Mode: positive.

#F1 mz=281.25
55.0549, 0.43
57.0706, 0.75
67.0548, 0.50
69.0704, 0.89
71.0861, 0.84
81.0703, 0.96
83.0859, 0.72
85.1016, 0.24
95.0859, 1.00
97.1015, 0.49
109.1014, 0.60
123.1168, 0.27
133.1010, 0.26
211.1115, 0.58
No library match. No formula scored well. By mass alone: 81.0703 C6H9+, 71.0861 C5H11+, 69.0704 C5H9+, 67.0548 C5H7+. RT = 5.4 min

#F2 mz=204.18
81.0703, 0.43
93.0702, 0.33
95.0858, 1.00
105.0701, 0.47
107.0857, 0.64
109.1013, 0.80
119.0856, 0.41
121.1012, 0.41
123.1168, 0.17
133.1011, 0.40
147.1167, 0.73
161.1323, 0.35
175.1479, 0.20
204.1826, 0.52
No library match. No formula scored well. RT = 5.4 min

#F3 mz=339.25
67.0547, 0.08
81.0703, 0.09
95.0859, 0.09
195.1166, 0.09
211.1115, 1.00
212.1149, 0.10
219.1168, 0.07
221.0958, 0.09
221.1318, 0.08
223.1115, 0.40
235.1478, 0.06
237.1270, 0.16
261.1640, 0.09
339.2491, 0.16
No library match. No formula scored well. By mass alone: 95.0859 C7H11+, 81.0703 C6H9+, 67.0547 C5H7+. RT = 5.4 min

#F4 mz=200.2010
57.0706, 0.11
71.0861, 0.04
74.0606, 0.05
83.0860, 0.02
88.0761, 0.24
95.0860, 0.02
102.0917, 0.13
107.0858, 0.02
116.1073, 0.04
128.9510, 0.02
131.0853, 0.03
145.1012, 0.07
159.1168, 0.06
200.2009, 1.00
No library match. No formula scored well. By mass alone: 116.1073 C6H14NO+, 102.0917 C5H12NO+, 88.0761 C4H10NO+, 83.0860 C6H11+, 74.0606 C3H8NO+, 71.0861 C5H11+. RT = 5.4 min

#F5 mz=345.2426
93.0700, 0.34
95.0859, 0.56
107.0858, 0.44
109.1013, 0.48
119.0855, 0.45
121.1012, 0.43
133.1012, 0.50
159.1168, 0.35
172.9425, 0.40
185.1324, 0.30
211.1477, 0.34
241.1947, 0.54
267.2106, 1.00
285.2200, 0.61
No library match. No formula scored well. By mass alone: 159.1168 C12H15+, 119.0855 C9H11+, 109.1013 C8H13+, 107.0858 C8H11+, 95.0859 C7H11+, 93.0700 C7H9+. RT = 5.4 min

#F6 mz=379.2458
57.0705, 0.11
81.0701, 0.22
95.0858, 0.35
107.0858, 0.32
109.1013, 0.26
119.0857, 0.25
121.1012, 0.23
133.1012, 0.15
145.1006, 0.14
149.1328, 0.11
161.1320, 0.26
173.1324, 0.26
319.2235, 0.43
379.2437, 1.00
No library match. No formula scored well. By mass alone: 173.1324 C13H17+, 161.1320 C12H17+, 149.1328 C11H17+, 119.0857 C9H11+, 109.1013 C8H13+, 107.0858 C8H11+, 95.0858 C7H11+, 81.0701 C6H9+, 57.0705 C4H9+. RT = 5.4 min

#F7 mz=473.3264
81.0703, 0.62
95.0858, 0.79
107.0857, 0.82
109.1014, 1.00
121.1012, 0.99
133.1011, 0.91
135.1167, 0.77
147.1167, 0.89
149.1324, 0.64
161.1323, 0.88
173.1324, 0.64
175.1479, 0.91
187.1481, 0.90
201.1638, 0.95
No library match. No formula scored well. By mass alone: 173.1324 C13H17+, 161.1323 C12H17+, 149.1324 C11H17+, 109.1014 C8H13+, 107.0857 C8H11+, 95.0858 C7H11+, 81.0703 C6H9+. RT = 5.4 min

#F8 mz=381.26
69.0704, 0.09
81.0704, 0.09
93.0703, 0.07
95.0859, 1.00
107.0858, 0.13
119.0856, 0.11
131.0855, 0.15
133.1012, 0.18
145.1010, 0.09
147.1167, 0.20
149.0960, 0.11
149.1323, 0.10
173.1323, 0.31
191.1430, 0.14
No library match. No formula scored well. By mass alone: 173.1323 C13H17+, 149.1323 C11H17+, 149.0960 C10H13O+, 145.1010 C11H13+, 131.0855 C10H11+, 119.0856 C9H11+, 107.0858 C8H11+, 95.0859 C7H11+, 93.0703 C7H9+, 81.0704 C6H9+, 69.0704 C5H9+. RT = 5.4 min

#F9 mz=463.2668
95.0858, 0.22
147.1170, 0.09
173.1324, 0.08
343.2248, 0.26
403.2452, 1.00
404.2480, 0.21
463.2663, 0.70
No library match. No formula scored well. By mass alone: 173.1324 C13H17+, 95.0858 C7H11+. RT = 5.4 min

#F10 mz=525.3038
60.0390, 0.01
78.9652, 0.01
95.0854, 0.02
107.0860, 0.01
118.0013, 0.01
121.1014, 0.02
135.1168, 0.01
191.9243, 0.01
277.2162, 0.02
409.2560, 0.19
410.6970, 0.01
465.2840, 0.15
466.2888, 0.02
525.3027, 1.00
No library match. No formula scored well. By mass alone: 107.0860 C8H11+, 95.0854 C7H11+. RT = 5.5 min

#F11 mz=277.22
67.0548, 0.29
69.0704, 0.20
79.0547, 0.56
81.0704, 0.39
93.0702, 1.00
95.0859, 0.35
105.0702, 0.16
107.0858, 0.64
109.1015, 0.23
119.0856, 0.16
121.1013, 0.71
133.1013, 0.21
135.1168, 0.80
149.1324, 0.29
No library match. No formula scored well. By mass alone: 69.0704 C5H9+, 67.0548 C5H7+. RT = 5.5 min

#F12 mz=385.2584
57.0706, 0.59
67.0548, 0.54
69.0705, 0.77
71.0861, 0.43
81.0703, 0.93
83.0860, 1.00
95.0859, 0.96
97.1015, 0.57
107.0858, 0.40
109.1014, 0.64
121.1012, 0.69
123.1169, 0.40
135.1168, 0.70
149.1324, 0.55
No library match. No formula scored well. By mass alone: 149.1324 C11H17+, 109.1014 C8H13+, 107.0858 C8H11+, 97.1015 C7H13+, 95.0859 C7H11+, 83.0860 C6H11+, 81.0703 C6H9+, 71.0861 C5H11+, 69.0705 C5H9+, 67.0548 C5H7+. RT = 5.5 min

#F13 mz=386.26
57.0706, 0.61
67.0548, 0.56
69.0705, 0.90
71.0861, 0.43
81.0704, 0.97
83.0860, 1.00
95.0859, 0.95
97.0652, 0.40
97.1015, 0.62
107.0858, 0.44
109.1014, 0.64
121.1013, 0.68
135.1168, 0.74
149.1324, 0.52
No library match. No formula scored well. By mass alone: 149.1324 C11H17+, 109.1014 C8H13+, 107.0858 C8H11+, 97.1015 C7H13+, 97.0652 C6H9O+, 95.0859 C7H11+, 83.0860 C6H11+, 81.0704 C6H9+, 71.0861 C5H11+, 69.0705 C5H9+, 67.0548 C5H7+. RT = 5.5 min

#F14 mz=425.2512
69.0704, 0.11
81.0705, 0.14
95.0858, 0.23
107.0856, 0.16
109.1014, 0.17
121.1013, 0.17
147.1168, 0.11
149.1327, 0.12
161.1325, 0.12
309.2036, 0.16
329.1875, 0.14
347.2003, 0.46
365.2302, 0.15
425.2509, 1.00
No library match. No formula scored well. By mass alone: 161.1325 C12H17+, 149.1327 C11H17+, 109.1014 C8H13+, 107.0856 C8H11+, 95.0858 C7H11+, 81.0705 C6H9+, 69.0704 C5H9+. RT = 5.5 min

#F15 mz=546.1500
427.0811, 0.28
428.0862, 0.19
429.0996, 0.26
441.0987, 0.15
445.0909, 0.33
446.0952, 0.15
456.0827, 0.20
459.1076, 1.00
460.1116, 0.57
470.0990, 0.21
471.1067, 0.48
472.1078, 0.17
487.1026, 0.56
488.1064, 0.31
Best ion formula, uncertain: C30H25O10+. The selected precursor is its M+1 isotope peak. Estimated probability 0.72. RT = 5.5 min

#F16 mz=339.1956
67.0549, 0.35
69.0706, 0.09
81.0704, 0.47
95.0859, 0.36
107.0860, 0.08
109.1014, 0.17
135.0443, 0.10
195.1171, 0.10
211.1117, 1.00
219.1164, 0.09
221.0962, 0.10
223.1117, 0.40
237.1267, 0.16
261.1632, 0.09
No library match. No formula scored well. By mass alone: 109.1014 C8H13+, 107.0860 C8H11+, 95.0859 C7H11+, 81.0704 C6H9+, 67.0549 C5H7+. RT = 5.5 min

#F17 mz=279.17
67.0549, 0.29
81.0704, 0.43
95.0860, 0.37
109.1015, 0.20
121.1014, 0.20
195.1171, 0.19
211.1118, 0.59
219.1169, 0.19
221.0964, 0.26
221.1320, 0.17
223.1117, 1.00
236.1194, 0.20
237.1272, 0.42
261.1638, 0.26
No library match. No formula scored well. By mass alone: 109.1015 C8H13+, 95.0860 C7H11+, 81.0704 C6H9+, 67.0549 C5H7+. RT = 5.5 min

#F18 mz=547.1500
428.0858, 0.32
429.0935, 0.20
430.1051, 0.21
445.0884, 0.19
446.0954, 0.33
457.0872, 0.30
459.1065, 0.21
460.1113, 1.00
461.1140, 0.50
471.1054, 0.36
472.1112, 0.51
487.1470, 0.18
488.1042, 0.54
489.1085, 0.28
Best ion formula, uncertain: C30H25O10+. The selected precursor is its M+2 isotope peak. RT = 5.5 min

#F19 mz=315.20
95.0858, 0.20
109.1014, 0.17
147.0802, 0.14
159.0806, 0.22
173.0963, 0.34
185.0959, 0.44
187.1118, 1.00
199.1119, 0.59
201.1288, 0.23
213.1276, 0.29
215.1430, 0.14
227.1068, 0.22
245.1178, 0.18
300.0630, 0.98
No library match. No formula scored well. By mass alone: 109.1014 C8H13+, 95.0858 C7H11+. RT = 5.5 min

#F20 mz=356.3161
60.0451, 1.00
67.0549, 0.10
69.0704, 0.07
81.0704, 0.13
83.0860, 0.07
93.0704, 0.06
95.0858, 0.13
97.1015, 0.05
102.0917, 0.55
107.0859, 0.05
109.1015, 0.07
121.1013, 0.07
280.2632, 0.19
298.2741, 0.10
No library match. No formula scored well. By mass alone: 109.1015 C8H13+, 102.0917 C5H12NO+, 95.0858 C7H11+, 93.0704 C7H9+, 83.0860 C6H11+, 81.0704 C6H9+, 69.0704 C5H9+. RT = 5.6 min

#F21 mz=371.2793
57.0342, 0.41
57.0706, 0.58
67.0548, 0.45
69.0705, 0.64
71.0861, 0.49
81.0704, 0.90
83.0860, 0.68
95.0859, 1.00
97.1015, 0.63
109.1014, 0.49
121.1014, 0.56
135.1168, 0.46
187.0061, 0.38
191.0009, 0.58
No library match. No formula scored well. By mass alone: 109.1014 C8H13+, 97.1015 C7H13+, 95.0859 C7H11+, 83.0860 C6H11+, 81.0704 C6H9+, 71.0861 C5H11+, 69.0705 C5H9+, 67.0548 C5H7+. RT = 5.6 min

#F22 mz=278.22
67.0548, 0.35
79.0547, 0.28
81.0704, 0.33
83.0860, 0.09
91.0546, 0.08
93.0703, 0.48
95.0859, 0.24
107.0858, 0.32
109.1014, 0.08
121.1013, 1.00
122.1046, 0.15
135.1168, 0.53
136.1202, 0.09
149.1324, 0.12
Best ion formula, uncertain: C18H29O2+. The selected precursor is its M+1 isotope peak. Estimated probability 0.78. RT = 5.6 min

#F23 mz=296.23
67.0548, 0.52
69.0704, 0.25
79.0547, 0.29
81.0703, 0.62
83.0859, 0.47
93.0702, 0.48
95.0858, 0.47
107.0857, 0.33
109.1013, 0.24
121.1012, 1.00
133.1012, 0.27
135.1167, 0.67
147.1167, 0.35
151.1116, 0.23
Composition C18H31O3+; not identified further. The selected precursor is its M+1 isotope peak. Estimated probability 0.98. RT = 5.6 min

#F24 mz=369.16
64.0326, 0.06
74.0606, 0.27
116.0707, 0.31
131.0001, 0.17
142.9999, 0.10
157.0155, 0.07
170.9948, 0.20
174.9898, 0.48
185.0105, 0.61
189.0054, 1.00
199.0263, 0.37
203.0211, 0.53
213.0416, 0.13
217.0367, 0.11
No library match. No formula scored well. By mass alone: 116.0707 C5H10NO2+, 74.0606 C3H8NO+. RT = 5.6 min

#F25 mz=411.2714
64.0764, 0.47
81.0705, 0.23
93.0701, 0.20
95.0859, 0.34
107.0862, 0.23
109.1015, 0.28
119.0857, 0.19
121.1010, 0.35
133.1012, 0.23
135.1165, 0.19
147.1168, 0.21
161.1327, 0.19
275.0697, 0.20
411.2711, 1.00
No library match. No formula scored well. By mass alone: 161.1327 C12H17+, 119.0857 C9H11+, 109.1015 C8H13+, 107.0862 C8H11+, 95.0859 C7H11+, 93.0701 C7H9+, 81.0705 C6H9+. RT = 5.6 min

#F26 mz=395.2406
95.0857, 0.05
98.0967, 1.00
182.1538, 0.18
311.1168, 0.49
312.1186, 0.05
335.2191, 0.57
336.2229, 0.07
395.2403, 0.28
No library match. No formula scored well. By mass alone: 98.0967 C6H12N+. RT = 5.6 min

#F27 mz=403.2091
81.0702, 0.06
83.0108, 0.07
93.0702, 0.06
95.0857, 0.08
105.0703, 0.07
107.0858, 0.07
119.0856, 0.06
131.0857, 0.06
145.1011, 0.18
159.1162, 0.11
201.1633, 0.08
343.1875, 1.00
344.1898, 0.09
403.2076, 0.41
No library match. No formula scored well. By mass alone: 145.1011 C11H13+, 131.0857 C10H11+, 119.0856 C9H11+, 107.0858 C8H11+, 105.0703 C8H9+, 95.0857 C7H11+, 93.0702 C7H9+, 81.0702 C6H9+. RT = 5.6 min

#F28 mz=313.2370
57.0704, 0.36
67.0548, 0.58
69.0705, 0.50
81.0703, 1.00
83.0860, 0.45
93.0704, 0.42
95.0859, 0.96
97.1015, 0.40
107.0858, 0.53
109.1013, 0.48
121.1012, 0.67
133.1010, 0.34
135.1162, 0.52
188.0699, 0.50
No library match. No formula scored well. By mass alone: 109.1013 C8H13+, 107.0858 C8H11+, 97.1015 C7H13+, 95.0859 C7H11+, 93.0704 C7H9+, 83.0860 C6H11+, 81.0703 C6H9+, 69.0705 C5H9+, 67.0548 C5H7+, 57.0704 C4H9+. RT = 5.6 min

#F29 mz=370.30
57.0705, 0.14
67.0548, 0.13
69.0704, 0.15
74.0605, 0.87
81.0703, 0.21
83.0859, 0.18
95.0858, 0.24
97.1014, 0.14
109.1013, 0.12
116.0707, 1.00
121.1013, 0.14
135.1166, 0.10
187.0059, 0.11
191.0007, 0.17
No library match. No formula scored well. By mass alone: 116.0707 C5H10NO2+, 109.1013 C8H13+, 97.1014 C7H13+, 95.0858 C7H11+, 83.0859 C6H11+, 81.0703 C6H9+, 74.0605 C3H8NO+, 69.0704 C5H9+, 67.0548 C5H7+. RT = 5.6 min

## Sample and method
Sample origin: Euphorbiaceae
Instrument: Q-Exactive Plus
Preparation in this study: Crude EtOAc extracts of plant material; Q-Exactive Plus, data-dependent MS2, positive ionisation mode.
Setting: New Caledonia
Material: plant crude extract
Extract: ethyl acetate
Method: Q-Exactive Plus, ddMS2, positive mode
Study: New Caledonian Euphorbiaceae part1
Repository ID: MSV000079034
